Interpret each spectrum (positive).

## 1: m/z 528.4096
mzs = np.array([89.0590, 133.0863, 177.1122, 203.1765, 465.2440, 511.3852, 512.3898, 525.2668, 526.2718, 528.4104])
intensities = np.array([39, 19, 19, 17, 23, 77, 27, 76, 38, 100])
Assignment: Ion C26H58NO9+, likely [M+NH4]+ of C26H54O9; structure open. Retention time: 5.9 min.

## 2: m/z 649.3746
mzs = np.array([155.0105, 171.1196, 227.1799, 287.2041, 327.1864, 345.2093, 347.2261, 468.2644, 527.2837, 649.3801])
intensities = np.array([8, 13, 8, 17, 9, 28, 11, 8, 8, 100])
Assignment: Best ion formula, uncertain: C30H58NaO13+. This scan alone may not settle the call. Retention time: 5.6 min.

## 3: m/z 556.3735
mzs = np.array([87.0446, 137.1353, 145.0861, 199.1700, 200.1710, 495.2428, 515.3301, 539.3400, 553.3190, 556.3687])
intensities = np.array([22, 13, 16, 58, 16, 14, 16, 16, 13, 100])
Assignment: Fragments with one fitting formula: 145.0861 C7H13O3+, 87.0446 C4H7O2+. Retention time: 5.6 min.

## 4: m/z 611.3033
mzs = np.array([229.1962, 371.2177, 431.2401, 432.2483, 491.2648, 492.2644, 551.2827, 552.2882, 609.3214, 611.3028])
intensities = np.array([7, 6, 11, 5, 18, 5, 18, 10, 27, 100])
assignment = ["", "C21H32NaO4+", "C23H36NaO6+", "C23H37NaO6+•", "C27H39O8+", "", "C27H44NaO10+ (loss of C2H4O2)", "C27H45NaO10+•", "", "C29H48NaO12+ precursor"]
Assignment: Best ion formula, uncertain: C29H48NaO12+. This scan alone may not settle the call. Confidence 0.81. Retention time: 5.9 min.

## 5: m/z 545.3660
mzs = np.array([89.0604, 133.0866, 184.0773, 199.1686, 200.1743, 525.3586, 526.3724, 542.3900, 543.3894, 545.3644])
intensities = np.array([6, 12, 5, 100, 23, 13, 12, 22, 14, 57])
assignment = ["C4H9O2+", "C6H13O3+", "", "C12H23O2+", "", "", "", "", "", "C27H54NaO9+ precursor"]
Assignment: Tentatively CCCCCCCCCC(=O)OCCOCCOCCOCCOCCOCCOCCOC(C)C (C27H54O9, [M+Na]+). This ion alone may not settle the call. Confidence 0.65. Retention time: 5.7 min.

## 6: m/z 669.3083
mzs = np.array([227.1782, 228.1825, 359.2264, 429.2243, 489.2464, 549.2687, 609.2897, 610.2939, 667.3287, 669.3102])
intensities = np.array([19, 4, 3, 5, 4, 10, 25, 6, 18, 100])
assignment = ["C17H23+", "", "", "C23H34NaO6+", "C25H38NaO8+", "", "", "", "", "C31H50NaO14+ precursor"]
Assignment: Best ion formula, uncertain: C31H50NaO14+. Confidence 0.71. Retention time: 5.7 min.

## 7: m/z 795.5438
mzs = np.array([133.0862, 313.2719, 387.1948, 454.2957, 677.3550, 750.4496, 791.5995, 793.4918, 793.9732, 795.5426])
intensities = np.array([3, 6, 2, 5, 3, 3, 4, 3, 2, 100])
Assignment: Best ion formula, uncertain: C39H80NaO14+. This ion alone may not settle the call. Retention time: 5.8 min.

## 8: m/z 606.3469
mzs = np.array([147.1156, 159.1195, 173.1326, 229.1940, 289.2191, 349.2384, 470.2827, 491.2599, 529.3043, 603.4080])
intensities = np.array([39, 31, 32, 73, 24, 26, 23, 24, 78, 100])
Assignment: Best ion formula, uncertain: C29H52NO12+. This scan alone may not settle the call. Retention time: 5.9 min.

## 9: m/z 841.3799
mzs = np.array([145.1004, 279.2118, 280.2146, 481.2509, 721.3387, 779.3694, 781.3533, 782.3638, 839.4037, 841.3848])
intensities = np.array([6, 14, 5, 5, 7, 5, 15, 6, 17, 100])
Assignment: Best ion formula, uncertain: C39H62NaO18+. This ion alone may not settle the call. Retention time: 6.0 min.

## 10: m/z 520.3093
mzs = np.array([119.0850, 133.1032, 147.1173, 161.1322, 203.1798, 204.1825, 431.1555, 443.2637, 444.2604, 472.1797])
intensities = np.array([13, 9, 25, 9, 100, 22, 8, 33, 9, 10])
assignment = ["C9H11+", "", "C11H15+", "C12H17+", "C15H23+", "", "", "C23H39O8+ (loss of C2H7NO2)", "C22H38NO8+ (loss of C3H8O2)", ""]
Assignment: The ion is C25H46NO10+. This scan alone may not settle the call. Confidence 0.91. Retention time: 6.0 min.

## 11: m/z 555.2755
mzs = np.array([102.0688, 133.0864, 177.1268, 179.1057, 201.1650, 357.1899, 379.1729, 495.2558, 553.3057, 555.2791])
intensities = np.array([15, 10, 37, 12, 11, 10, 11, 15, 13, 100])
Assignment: Losses from the precursor: C2H4O2 to 495.2558. Fragments with one fitting formula: 133.0864 C6H13O3+. Possible markers: 133.0864 (polyethylene glycol unit). Retention time: 5.8 min.

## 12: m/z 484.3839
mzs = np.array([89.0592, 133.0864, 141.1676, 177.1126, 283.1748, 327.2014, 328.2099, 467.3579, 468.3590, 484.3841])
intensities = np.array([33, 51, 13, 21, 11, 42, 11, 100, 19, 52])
assignment = ["C4H9O2+", "C6H13O3+", "", "C8H17O4+", "C12H27O7+", "C14H31O8+", "", "C24H51O8+ (loss of NH3)", "", "C24H54NO8+ precursor"]
Assignment: [M+NH4]+ of C24H50O8; a weak lead is CCCCCCCCCCOCCOCCOCCOCCOCCOCCOCCO or something close to it. Likely class: Organooxygen compounds. Confidence 0.55. Retention time: 5.9 min.
Possible structures for C24H50O8 [M+NH4]+ (probability): CCCCCCCCCCOCCOCCOCCOCCOCCOCCOCCO, p=0.55; CC(C)CCCCCCCOCCOCCOCCOCCOCCOCCOCCO, p=0.06; none of these, p=0.39

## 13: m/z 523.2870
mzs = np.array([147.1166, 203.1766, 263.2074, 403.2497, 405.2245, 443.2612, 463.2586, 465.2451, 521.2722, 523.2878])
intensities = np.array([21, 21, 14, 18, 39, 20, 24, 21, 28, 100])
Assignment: Best ion formula, uncertain: C26H44NaO9+. Retention time: 5.8 min.

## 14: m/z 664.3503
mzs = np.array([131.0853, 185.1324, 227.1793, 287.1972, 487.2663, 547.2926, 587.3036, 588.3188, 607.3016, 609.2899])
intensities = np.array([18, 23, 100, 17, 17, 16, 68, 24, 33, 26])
assignment = ["C10H11+", "C14H17+", "C17H23+", "", "C28H39O7+", "C23H47O14+", "C29H47O12+ (loss of C2H7NO2)", "C25H50NO14+ (loss of C6H4)", "", ""]
Assignment: Best ion formula, uncertain: C31H54NO14+. This ion alone may not settle the call. Confidence 0.71. Retention time: 5.7 min.

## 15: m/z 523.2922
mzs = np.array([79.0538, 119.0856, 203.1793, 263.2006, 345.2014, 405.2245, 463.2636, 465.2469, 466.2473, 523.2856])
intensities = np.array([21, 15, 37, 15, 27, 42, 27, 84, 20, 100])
assignment = ["C6H7+", "C9H11+", "C15H23+", "C17H27O2+", "", "C23H33O6+", "", "C25H37O8+ (loss of C3H6O)", "", "C28H43O9+ precursor"]
Assignment: Best ion formula, uncertain: C28H43O9+. This scan alone may not settle the call. Confidence 0.78. Retention time: 5.8 min.

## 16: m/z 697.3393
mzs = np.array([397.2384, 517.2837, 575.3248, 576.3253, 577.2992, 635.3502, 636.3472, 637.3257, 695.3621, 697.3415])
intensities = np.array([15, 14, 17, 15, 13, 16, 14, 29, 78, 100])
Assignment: Best ion formula, uncertain: C33H54NaO14+. This scan alone may not settle the call. Retention time: 6.0 min.

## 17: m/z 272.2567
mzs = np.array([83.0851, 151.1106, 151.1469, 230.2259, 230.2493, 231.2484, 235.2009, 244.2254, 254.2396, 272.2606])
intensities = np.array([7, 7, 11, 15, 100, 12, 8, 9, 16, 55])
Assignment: Fragments with one fitting formula: 83.0851 C6H11+. Retention time: 6.0 min.

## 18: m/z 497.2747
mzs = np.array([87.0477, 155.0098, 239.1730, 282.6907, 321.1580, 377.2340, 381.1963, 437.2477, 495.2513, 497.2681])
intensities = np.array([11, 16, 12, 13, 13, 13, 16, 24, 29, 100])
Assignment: Unassigned. Retention time: 6.0 min.

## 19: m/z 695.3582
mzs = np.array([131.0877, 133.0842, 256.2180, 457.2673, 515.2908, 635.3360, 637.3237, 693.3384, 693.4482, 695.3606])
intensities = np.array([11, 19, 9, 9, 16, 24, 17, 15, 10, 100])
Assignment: Best ion formula, uncertain: C34H56NaO13+. This scan alone may not settle the call. Retention time: 6.0 min.

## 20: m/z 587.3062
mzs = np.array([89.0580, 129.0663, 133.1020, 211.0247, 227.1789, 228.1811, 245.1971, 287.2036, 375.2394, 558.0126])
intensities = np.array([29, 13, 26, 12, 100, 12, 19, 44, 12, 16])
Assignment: Best ion formula, uncertain: C29H47O12+. This scan alone may not settle the call. Much of the strong signal is not assigned to this ion. Retention time: 5.7 min.

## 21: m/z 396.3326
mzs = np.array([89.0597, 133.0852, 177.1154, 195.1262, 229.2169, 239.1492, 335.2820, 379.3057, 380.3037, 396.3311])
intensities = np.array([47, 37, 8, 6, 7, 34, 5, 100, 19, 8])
assignment = ["C4H9O2+", "C6H13O3+", "", "", "", "C10H23O6+", "", "C20H43O6+ (loss of NH3)", "", "C20H46NO6+ precursor"]
Assignment: [M+NH4]+ of C20H42O6; a weak lead is 2-[2-[2-[2-(2-decoxyethoxy)ethoxy]ethoxy]ethoxy]ethanol, CCCCCCCCCCOCCOCCOCCOCCOCCO or something close to it. Likely class: Organooxygen compounds. Confidence 0.50. Retention time: 5.9 min.
Possible structures for C20H42O6 [M+NH4]+ (probability): 2-[2-[2-[2-(2-decoxyethoxy)ethoxy]ethoxy]ethoxy]ethanol, CCCCCCCCCCOCCOCCOCCOCCOCCO, p=0.35; CC(C)CCCCCCCOCCOCCOCCOCCOCCO, p=0.11; CCCCCCC(C)CCOCCOCCOCCOCCOCCO, p=0.05; CCCCC(C)CCCCOCCOCCOCCOCCOCCO, p=0.05; CCCCCCCC(C)COCCOCCOCCOCCOCCO, p=0.05; none of these, p=0.39

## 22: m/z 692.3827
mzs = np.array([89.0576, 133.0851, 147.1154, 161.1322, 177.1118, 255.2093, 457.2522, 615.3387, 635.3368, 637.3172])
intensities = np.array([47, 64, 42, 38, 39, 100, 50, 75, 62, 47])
assignment = ["", "C6H13O3+", "", "C12H17+", "C8H17O4+", "C19H27+", "", "C31H51O12+ (loss of C2H7NO2)", "", ""]
Assignment: Best ion formula, uncertain: C33H58NO14+. This scan alone may not settle the call. Confidence 0.79. Retention time: 6.0 min.

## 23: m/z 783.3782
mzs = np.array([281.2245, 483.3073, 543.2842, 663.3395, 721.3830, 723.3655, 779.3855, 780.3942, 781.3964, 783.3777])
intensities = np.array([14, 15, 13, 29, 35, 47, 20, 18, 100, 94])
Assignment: No annotation. Retention time: 6.0 min.

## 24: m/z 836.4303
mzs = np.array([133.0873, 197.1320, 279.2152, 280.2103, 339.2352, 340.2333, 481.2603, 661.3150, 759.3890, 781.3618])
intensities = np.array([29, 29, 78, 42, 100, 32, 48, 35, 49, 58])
assignment = ["C9H11N+•", "C15H17+", "C14H31O5+", "C13H30NO5+", "C16H35O7+", "C15H34NO7+", "", "", "C33H61NO18+•", ""]
Assignment: Best ion formula, uncertain: C39H66NO18+. This scan alone may not settle the call. Confidence 0.80. Retention time: 6.0 min.

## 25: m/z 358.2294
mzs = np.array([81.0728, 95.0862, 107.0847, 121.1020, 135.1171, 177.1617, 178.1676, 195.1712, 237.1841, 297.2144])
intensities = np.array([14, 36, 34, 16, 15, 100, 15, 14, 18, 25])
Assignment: Fragments with one fitting formula: 135.1171 C10H15+, 107.0847 C8H11+, 95.0862 C7H11+. Retention time: 5.7 min.

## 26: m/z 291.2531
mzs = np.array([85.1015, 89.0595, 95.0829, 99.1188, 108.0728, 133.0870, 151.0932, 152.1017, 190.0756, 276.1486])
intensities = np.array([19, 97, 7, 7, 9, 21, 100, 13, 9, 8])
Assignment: The ion is C16H35O4+. This scan alone may not settle the call. Retention time: 5.8 min.

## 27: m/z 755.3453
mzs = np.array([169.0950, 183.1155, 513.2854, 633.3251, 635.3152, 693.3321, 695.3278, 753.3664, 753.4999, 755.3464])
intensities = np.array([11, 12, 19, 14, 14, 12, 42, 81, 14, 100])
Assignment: Unknown. Retention time: 5.7 min.

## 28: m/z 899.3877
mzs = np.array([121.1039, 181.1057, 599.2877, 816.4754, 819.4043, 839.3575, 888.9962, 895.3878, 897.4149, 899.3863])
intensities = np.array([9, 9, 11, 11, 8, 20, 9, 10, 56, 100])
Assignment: Best ion formula, uncertain: C41H64NaO20+. This scan alone may not settle the call. Retention time: 5.7 min.

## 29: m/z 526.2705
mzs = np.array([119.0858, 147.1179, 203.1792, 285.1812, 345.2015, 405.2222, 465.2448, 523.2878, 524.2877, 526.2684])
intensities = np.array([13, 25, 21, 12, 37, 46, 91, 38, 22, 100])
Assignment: Fragments with one fitting formula: 119.0858 C9H11+. Retention time: 5.8 min.

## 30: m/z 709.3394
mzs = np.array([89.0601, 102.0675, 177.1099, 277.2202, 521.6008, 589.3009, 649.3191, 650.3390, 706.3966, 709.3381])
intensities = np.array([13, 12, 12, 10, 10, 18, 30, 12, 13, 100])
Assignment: Best ion formula, uncertain: C34H54NaO14+. This scan alone may not settle the call. Retention time: 6.0 min.

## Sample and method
Species: Homo sapiens
Mass spectrometer: maXis impact HD
Study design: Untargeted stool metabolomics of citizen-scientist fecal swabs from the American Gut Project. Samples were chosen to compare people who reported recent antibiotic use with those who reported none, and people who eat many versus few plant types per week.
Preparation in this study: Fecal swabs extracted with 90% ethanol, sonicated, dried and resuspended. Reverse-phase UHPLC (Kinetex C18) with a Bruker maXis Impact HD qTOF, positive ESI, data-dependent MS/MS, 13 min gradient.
Extract: 90% ethanol-water
Method: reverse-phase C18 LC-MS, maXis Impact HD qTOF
Material: stool (fecal swab)
Project: American Gut Phase 1 - Metabolomics
Repository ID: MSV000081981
